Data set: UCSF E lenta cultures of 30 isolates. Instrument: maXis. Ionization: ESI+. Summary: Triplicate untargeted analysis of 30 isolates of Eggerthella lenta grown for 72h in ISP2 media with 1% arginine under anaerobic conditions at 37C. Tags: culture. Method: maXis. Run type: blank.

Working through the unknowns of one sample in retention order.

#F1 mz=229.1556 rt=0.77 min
84.0448 / 72 "C4H6NO+"
84.0810 / 549 "C5H10N+"
86.0974 / 814 "C5H12N+"
87.0983 / 90
91.0545 / 44 "C7H7+"
98.0613 / 40
109.0726 / 47
110.0711 / 102
112.0793 / 38
115.0864 / 53 "C5H11N2O+"
116.0722 / 425
116.9938 / 37
122.0760 / 41
129.1021 / 257 "C6H13N2O+"
136.0636 / 84
141.1068 / 40
147.1144 / 103
148.0851 / 40
156.0768 / 38
164.1157 / 37
165.0979 / 38
169.1069 / 50
170.0552 / 47
182.9986 / 39
183.1133 / 82 "C9H15N2O2+ loss of C2H6O"
184.0749 / 38
184.1526 / 44
185.1667 / 69
186.1015 / 46
186.9519 / 49
187.0670 / 51
188.0703 / 37
210.0906 / 51
211.1089 / 126
213.1388 / 45
229.1553 / 1000 "C11H21N2O3+ (precursor)"
Assignment: Ion C11H21N2O3+, likely [M+H]+ of C11H20N2O3; structure open. Class: Carboxylic acids and derivatives. (p = 0.82)

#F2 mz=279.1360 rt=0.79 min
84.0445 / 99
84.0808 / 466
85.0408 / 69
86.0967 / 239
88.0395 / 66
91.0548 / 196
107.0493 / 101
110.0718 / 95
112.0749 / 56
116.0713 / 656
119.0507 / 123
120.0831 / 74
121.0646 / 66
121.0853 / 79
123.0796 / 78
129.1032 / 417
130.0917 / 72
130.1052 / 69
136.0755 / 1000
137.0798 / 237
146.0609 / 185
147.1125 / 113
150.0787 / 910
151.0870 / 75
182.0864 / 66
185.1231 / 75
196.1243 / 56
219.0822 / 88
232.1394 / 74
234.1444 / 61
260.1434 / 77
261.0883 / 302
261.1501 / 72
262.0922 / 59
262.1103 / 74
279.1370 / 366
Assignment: Low-mass fragments fit 147.1125 C6H15N2O2+, 129.1032 C6H13N2O+, 121.0853 C5H13O3+, 116.0713 C5H10NO2+, 91.0548 C7H7+, 88.0395 C3H6NO2+, 86.0967 C5H12N+, 84.0808 C5H10N+, 84.0445 C4H6NO+. Often a marker: 91.0548 (benzyl or tropylium), 86.0967 (leucine or isoleucine immonium), 84.0808 (lysine or pipecolate immonium); isomers are possible. Ranked ion formulas (unconfirmed): C14H19N2O4+ (70% of fragment height). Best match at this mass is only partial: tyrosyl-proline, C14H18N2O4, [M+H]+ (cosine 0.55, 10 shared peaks).

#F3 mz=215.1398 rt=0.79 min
82.0658 / 69 "C5H8N+"
84.0810 / 400 "C5H10N+"
86.0952 / 481
87.0434 / 67 "C4H7O2+"
94.0293 / 74 "C5H4NO+"
96.0835 / 67
97.0789 / 86
110.0636 / 176
115.0851 / 83
116.0710 / 1000 "C5H10NO2+ loss of C5H9NO"
120.0807 / 79 "C8H10N+ loss of C2H9NO3"
129.1008 / 222
130.0710 / 102
132.0562 / 70
132.1066 / 67
138.0883 / 74
141.1376 / 74
147.1155 / 217
149.0948 / 85
156.0795 / 88
157.1071 / 157
157.1339 / 215 "C8H17N2O+ loss of C2H2O2"
164.0726 / 74
173.0702 / 72
177.0228 / 69
180.1248 / 77
182.9985 / 88
184.1191 / 74
185.1264 / 77
186.1166 / 72
187.0962 / 72
187.1256 / 97
187.1473 / 77
196.1060 / 90
197.1043 / 102 "C10H15NO3+•"
215.1422 / 195
Assignment: Ion C10H19N2O3+, likely [M+H]+ of C10H18N2O3; structure open. Class: Carboxylic acids and derivatives. (p = 0.84)
